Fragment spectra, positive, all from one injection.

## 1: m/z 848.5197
{665.4552, 100} / {146.9818, 80} "C2H5NaO4P+" / {86.0966, 49} "C5H12N+" / {789.4428, 24} / {93.0700, 9} "C7H9+" / {848.5258, 8} "precursor" / {91.0542, 7} "C7H7+" / {105.0701, 6} "C8H9+" / {184.0736, 6} / {79.0545, 6} "C6H7+" / {567.9579, 4} / {100.9857, 4} / {324.1797, 4} / {353.3638, 4}
Result: Ion C48H76NNaO8P+, likely [M+Na]+ of C48H76NO8P; structure open. Likely class: Glycerophospholipids. Estimated probability 0.93. Elutes at 10.9 min.

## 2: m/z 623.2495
{561.2504, 100} "C34H33N4O4+ (loss of CH2O3)" / {536.2421, 74} / {491.2050, 34} / {519.2359, 18} / {563.2734, 14} / {477.2274, 14} / {492.2511, 8} / {573.2513, 8} / {501.2312, 8} / {517.2647, 7} / {551.2659, 4} "C33H35N4O4+ (loss of C2O3)" / {579.2605, 4} / {533.2574, 4} / {502.2388, 4} / {561.3378, 3} / {521.2252, 3} / {605.2550, 3} / {196.1744, 2}
Result: Best ion formula, uncertain: C35H35N4O7+. This ion alone may not settle the call. Estimated probability 0.74. Elutes at 11.1 min.

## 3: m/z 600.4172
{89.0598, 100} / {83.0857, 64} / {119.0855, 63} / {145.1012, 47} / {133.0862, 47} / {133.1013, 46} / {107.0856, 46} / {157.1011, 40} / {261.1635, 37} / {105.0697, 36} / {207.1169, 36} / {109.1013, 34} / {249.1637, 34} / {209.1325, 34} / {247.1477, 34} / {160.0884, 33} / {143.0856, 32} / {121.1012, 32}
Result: Low-mass fragments fit 157.1011 C12H13+, 145.1012 C11H13+, 143.0856 C11H11+, 133.1013 C10H13+, 133.0862 C6H13O3+, 121.1012 C9H13+, 119.0855 C9H11+, 109.1013 C8H13+, 107.0856 C8H11+, 105.0697 C8H9+, 89.0598 C4H9O2+, 83.0857 C6H11+. Formula: undetermined. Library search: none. Elutes at 10.8 min.

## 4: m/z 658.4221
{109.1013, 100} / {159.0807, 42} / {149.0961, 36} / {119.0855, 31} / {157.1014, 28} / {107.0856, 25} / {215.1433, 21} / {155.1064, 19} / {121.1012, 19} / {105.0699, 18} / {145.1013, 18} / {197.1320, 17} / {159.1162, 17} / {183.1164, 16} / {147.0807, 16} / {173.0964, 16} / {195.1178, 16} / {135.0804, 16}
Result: Low-mass fragments fit 159.1162 C12H15+, 157.1014 C12H13+, 145.1013 C11H13+, 121.1012 C9H13+, 119.0855 C9H11+, 109.1013 C8H13+, 107.0856 C8H11+, 105.0699 C8H9+. Formula candidates: C38H61NO6P+, score 0.14. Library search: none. Elutes at 11.3 min.

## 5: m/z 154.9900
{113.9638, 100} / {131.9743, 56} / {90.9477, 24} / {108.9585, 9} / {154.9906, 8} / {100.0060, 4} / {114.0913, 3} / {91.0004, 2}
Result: Likely inorganic or metal-containing ion. Estimated probability 0.80. Elutes at 10.9 min.

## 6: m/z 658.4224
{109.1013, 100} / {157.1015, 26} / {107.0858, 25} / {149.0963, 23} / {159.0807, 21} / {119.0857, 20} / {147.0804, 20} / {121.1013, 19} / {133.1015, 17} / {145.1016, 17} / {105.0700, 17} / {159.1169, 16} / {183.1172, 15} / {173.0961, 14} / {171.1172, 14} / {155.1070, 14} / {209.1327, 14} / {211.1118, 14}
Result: Low-mass fragments fit 171.1172 C13H15+, 159.1169 C12H15+, 157.1015 C12H13+, 155.1070 C9H15O2+, 149.0963 C10H13O+, 145.1016 C11H13+, 133.1015 C10H13+, 121.1013 C9H13+, 119.0857 C9H11+, 109.1013 C8H13+, 107.0858 C8H11+, 105.0700 C8H9+. Formula candidates: C38H61NO6P+, score 0.22. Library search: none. Elutes at 11.2 min.

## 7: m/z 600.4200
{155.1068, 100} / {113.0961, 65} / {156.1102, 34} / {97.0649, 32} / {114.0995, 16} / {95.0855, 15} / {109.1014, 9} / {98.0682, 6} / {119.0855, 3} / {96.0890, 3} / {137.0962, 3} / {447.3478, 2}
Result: Low-mass fragments fit 155.1068 C9H15O2+, 113.0961 C7H13O+, 109.1014 C8H13+, 97.0649 C6H9O+, 95.0855 C7H11+. Formula: undetermined. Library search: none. Elutes at 11.2 min.

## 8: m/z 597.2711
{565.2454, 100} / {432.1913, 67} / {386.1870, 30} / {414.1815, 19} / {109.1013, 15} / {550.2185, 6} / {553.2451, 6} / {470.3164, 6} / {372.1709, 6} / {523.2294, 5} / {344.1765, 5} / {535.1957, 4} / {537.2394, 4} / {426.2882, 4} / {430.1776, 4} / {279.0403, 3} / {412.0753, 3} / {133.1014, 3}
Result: Mass differences fit CH4O to 565.2454. Low-mass fragments fit 109.1013 C8H13+. Formula: undetermined. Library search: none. Elutes at 10.4 min.

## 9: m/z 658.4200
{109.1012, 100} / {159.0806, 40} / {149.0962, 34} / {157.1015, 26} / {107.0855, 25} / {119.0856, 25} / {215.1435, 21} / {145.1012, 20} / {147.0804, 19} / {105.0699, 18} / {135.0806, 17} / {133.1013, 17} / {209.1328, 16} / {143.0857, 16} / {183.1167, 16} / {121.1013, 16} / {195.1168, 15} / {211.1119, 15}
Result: Low-mass fragments fit 157.1015 C12H13+, 149.0962 C10H13O+, 145.1012 C11H13+, 143.0857 C11H11+, 135.0806 C9H11O+, 133.1013 C10H13+, 121.1013 C9H13+, 119.0856 C9H11+, 109.1012 C8H13+, 107.0855 C8H11+, 105.0699 C8H9+. Formula: undetermined. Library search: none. Elutes at 11.3 min.

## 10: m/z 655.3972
{655.3965, 100} "precursor" / {597.3569, 23} / {265.1401, 19} "C13H22NaO4+" / {443.2545, 13} "C28H36NaO3+" / {501.2990, 12} / {563.3359, 3} / {109.1010, 3} "C8H13+" / {505.2915, 3} "C30H42NaO5+" / {351.1908, 3} / {356.1983, 2} / {219.1190, 2} / {224.1776, 2} / {264.1339, 2} / {94.0390, 2} / {98.9951, 2}
Result: Ion C40H56NaO6+, likely [M+Na]+ of C40H56O6; structure open. Likely class: Prenol lipids. Estimated probability 0.93. Elutes at 10.9 min.

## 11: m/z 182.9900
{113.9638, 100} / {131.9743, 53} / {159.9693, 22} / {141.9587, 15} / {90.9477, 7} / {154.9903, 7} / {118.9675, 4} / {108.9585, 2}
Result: Likely inorganic or metal-containing ion. Estimated probability 0.80. Elutes at 10.5 min.

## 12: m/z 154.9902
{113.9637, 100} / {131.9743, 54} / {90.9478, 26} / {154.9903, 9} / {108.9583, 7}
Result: Likely inorganic or metal-containing ion. Estimated probability 0.80. Elutes at 10.6 min.

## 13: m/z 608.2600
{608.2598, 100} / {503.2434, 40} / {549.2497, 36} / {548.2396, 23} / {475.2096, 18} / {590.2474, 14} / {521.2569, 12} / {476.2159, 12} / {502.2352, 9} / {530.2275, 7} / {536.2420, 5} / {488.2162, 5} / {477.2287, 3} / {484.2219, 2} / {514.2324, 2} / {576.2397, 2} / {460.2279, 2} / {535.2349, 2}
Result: Mass differences fit H2O to 590.2474, C2H4O2 to 548.2396, C5H8O4 to 476.2159. Formula candidates: C32H38N3O9+, score 0.31. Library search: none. Elutes at 11.2 min.

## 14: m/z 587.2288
{587.2297, 100} "precursor" / {511.2129, 16} "C33H27N4O2+ (loss of C2H4O3)" / {483.2188, 10} / {455.2241, 9} / {543.2402, 7} "C34H31N4O3+ (loss of CO2)" / {527.2100, 7} "C33H27N4O3+ (loss of C2H4O2)" / {481.2043, 5} / {484.2279, 4} "C34H30NO2+" / {482.2097, 4} / {496.1902, 3} "C34H26NO3+ (loss of CH5N3O2)" / {454.2179, 2} "C33H28NO+" / {499.2126, 2} "C32H27N4O2+ (loss of C3H4O3)" / {456.2330, 1} "C33H30NO+" / {468.1929, 1} "C28H26N3O4+" / {487.2081, 1} / {500.2242, 1} "C34H30NO3+ (loss of CHN3O2)" / {569.2115, 1} / {418.1815, 1} "C29H24NO2+"
Result: Ion C35H31N4O5+, likely [M+H]+ of C35H30N4O5; structure open. Likely class: Tetrapyrroles and derivatives. Estimated probability 0.74. Elutes at 10.8 min.
Chance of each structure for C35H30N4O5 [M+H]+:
  C=CC1=C(C)c2cc3[nH]c(c(C=CC(=O)O)c3C)c3c4nc(cc5[nH]c(cc1n2)c(C)c5C=C)C(C)=C4C(=O)C3C(=O)OC, p=0.30
  not listed, p=0.70

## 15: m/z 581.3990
{109.1013, 100} "C8H13+" / {581.3993, 97} "precursor" / {489.3364, 78} "C33H45O3+ (loss of C7H8)" / {119.0856, 61} "C9H11+" / {157.1013, 60} "C12H13+" / {165.0911, 49} "C10H13O2+" / {221.1540, 48} "C14H21O2+" / {121.1011, 46} "C9H13+" / {183.1171, 46} "C14H15+" / {145.1012, 39} "C11H13+" / {133.1012, 37} "C10H13+" / {105.0699, 37} "C8H9+" / {107.0856, 34} "C8H11+" / {171.1171, 33} "C13H15+" / {209.1326, 33} "C16H17+" / {143.0855, 29} "C11H11+" / {93.0698, 29} "C7H9+" / {169.1011, 28} "C13H13+"
Result: Ion C40H53O3+, likely [M+H]+ of C40H52O3; structure open. Estimated probability 0.80. Elutes at 10.6 min.

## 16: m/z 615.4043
{109.1013, 100} "C8H13+" / {155.1068, 41} "C9H15O2+" / {113.0963, 29} "C7H13O+" / {97.0649, 29} "C6H9O+" / {95.0856, 21} "C7H11+" / {107.0856, 21} "C8H11+" / {157.1015, 15} "C12H13+" / {472.4518, 15} / {145.1012, 14} "C11H13+" / {119.0857, 13} "C9H11+" / {298.1932, 13} "C20H26O2+•" / {83.0857, 13} "C6H11+" / {490.4655, 11} / {171.1168, 11} "C13H15+" / {181.1225, 11} "C11H17O2+" / {81.0702, 10} "C6H9+" / {93.0701, 10} "C7H9+" / {139.1120, 9} "C9H15O+"
Result: Ion C40H55O5+, likely [M+H]+ of C40H54O5; structure open. Estimated probability 0.78. Elutes at 10.9 min.

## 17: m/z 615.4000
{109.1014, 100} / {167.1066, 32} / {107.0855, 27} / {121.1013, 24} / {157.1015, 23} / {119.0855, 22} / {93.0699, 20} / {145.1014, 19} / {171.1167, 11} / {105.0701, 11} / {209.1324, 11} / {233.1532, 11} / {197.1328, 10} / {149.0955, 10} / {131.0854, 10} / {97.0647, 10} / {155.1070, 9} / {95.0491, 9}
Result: Low-mass fragments fit 171.1167 C13H15+, 157.1015 C12H13+, 155.1070 C9H15O2+, 145.1014 C11H13+, 131.0854 C10H11+, 121.1013 C9H13+, 119.0855 C9H11+, 109.1014 C8H13+, 107.0855 C8H11+, 105.0701 C8H9+, 93.0699 C7H9+. Formula candidates: C35H55N2O7+, score 0.20; C31H61NaO8P+, score 0.09. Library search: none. Elutes at 10.5 min.

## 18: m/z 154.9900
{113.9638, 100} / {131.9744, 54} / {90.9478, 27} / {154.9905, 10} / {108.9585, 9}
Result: Likely inorganic or metal-containing ion. Estimated probability 0.80. Elutes at 10.8 min.

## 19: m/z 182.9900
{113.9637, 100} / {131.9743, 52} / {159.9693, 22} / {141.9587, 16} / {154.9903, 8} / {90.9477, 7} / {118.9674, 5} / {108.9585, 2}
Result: Likely inorganic or metal-containing ion. Estimated probability 0.80. Elutes at 10.6 min.

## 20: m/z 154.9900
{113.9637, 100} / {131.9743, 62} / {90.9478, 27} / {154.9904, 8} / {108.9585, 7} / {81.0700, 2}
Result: Likely inorganic or metal-containing ion. Estimated probability 0.80. Elutes at 10.5 min.

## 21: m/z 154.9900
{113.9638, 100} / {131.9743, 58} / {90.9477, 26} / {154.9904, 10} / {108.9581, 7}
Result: Likely inorganic or metal-containing ion. Estimated probability 0.80. Elutes at 10.7 min.

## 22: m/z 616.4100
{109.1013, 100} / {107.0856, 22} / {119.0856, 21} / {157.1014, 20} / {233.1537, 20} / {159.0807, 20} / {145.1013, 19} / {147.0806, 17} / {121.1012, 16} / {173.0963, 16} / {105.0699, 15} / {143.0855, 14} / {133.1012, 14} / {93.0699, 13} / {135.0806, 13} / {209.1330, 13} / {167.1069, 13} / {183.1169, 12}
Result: Low-mass fragments fit 157.1014 C12H13+, 145.1013 C11H13+, 143.0855 C11H11+, 135.0806 C9H11O+, 133.1012 C10H13+, 121.1012 C9H13+, 119.0856 C9H11+, 109.1013 C8H13+, 107.0856 C8H11+, 105.0699 C8H9+, 93.0699 C7H9+. Formula: undetermined. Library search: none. Elutes at 10.6 min.

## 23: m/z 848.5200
{665.4534, 100} / {146.9818, 83} "C2H5NaO4P+" / {86.0965, 61} "C5H12N+" / {789.4493, 22} "C45H67NaO8P+ (loss of C3H9N)" / {848.5212, 15} "precursor" / {91.0542, 11} "C7H7+" / {184.0737, 10} / {93.0699, 9} "C7H9+" / {105.0696, 6} "C8H9+" / {81.0698, 5} "C6H9+" / {117.0702, 4} "C9H9+" / {487.2213, 4} "C25H37NaO6P+" / {131.0852, 4} "C10H11+" / {79.0545, 4} / {119.0856, 3} / {107.0854, 2}
Result: Ion C48H76NNaO8P+, likely [M+Na]+ of C48H76NO8P; structure open. Likely class: Glycerophospholipids. Estimated probability 0.95. Elutes at 10.8 min.

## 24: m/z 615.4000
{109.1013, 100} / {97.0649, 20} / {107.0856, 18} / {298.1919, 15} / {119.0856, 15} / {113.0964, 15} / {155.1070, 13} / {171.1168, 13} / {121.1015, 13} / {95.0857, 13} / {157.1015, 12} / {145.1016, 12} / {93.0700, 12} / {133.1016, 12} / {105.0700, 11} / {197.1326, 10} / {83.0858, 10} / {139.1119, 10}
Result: Low-mass fragments fit 171.1168 C13H15+, 157.1015 C12H13+, 155.1070 C9H15O2+, 145.1016 C11H13+, 139.1119 C9H15O+, 133.1016 C10H13+, 121.1015 C9H13+, 119.0856 C9H11+, 113.0964 C7H13O+, 109.1013 C8H13+, 107.0856 C8H11+, 105.0700 C8H9+, 97.0649 C6H9O+, 95.0857 C7H11+, 93.0700 C7H9+, 83.0858 C6H11+. Formula candidates: C35H55N2O7+, score 0.19; C31H61NaO8P+, score 0.09. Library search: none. Elutes at 10.6 min.

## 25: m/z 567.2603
{567.2614, 100} "precursor" / {549.2494, 34} "C33H33N4O4+ (loss of H2O)" / {476.2213, 30} "C32H30NO3+ (loss of CH5N3O2)" / {523.2756, 13} / {391.3196, 7} / {465.2308, 7} / {524.2460, 6} / {550.2524, 6} / {480.2559, 4} "C32H34NO3+ (loss of CHN3O2)" / {438.2067, 4} "C29H28NO3+" / {239.1542, 4} "C16H19N2+" / {505.2601, 3} "C32H33N4O2+ (loss of CH2O3)" / {251.1552, 3} "C17H19N2+" / {464.2236, 2} "C31H30NO3+" / {507.2404, 2} "C31H31N4O3+ (loss of C2H4O2)" / {493.2242, 2} "C30H29N4O3+ (loss of C3H6O2)" / {521.2574, 2} "C32H33N4O3+ (loss of CH2O2)" / {265.1324, 1}
Result: Ion C33H35N4O5+, likely [M+H]+ of C33H34N4O5; structure open. Likely class: Tetrapyrroles and derivatives. Estimated probability 0.86. Elutes at 10.8 min.

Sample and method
Source given for the study: environmental samples
MS platform: Q Exactive
Preparation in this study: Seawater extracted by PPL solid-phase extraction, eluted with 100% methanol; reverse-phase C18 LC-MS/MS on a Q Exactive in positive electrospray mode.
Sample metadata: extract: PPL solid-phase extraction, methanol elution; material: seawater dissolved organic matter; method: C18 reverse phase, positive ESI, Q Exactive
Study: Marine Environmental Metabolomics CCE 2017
